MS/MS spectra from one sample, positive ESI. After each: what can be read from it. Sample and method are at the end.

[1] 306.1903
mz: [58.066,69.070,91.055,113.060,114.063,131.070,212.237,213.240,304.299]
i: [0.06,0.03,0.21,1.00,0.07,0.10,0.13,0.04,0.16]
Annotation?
By mass alone: 113.060 C6H9O2+, 91.055 C7H7+, 58.066 C3H8N+. Possible markers: 91.055 (benzyl or tropylium). No formula scored well. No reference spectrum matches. Elutes at 15.3 min.

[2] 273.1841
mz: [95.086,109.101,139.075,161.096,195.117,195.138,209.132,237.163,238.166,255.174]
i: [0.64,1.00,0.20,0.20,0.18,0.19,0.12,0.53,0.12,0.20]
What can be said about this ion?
By mass alone: 109.101 C8H13+, 95.086 C7H11+. No formula scored well. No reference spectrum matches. Elutes at 15.4 min.

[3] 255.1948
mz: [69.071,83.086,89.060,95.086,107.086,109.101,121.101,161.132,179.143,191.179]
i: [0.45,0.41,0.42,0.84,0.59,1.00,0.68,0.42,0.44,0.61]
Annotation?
By mass alone: 121.101 C9H13+, 109.101 C8H13+, 107.086 C8H11+, 95.086 C7H11+, 89.060 C4H9O2+, 83.086 C6H11+, 69.071 C5H9+. Possible markers: 89.060 (polyethylene glycol unit). No formula scored well. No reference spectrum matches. Elutes at 15.5 min.

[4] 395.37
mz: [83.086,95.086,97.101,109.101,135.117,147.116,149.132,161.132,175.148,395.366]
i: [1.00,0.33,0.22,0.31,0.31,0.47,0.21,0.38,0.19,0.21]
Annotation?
By mass alone: 109.101 C8H13+, 97.101 C7H13+, 95.086 C7H11+, 83.086 C6H11+. No formula scored well. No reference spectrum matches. Elutes at 15.5 min.

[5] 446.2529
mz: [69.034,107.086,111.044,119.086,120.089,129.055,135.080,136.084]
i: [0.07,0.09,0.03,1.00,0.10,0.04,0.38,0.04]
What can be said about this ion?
By mass alone: 119.086 C9H11+, 107.086 C8H11+, 69.034 C4H5O+. No formula scored well. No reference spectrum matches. Elutes at 15.6 min.

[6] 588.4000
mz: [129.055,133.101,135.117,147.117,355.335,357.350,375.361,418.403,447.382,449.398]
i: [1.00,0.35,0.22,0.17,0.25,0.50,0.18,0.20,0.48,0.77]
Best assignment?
No formula scored well. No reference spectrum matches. Elutes at 15.7 min.

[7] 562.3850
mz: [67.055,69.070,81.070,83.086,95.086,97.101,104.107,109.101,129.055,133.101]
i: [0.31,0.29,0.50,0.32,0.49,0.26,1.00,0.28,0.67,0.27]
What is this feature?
By mass alone: 133.101 C10H13+, 109.101 C8H13+, 104.107 C5H14NO+, 97.101 C7H13+, 95.086 C7H11+, 83.086 C6H11+, 81.070 C6H9+, 69.070 C5H9+, 67.055 C5H7+. Possible markers: 104.107 (choline). No formula scored well. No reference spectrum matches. Elutes at 15.7 min.

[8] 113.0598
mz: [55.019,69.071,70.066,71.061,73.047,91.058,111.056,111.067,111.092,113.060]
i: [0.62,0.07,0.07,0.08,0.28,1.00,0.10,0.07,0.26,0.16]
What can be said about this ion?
By mass alone: 71.061 C3H7N2+, 69.071 C5H9+. No formula scored well. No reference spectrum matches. Elutes at 15.8 min.

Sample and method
Sample origin: Nostoc punctiforme
MS platform: Q Exactive
Preparation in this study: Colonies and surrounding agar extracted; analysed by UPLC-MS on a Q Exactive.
Medium: BG110 agar (no nitrogen)
Strain: ATCC 29133 (PCC 73102)
Extract: colony and surrounding agar
Genotype: pks2 knockout
Data set: Nostoc punctiforme ATCC 29133
Accession: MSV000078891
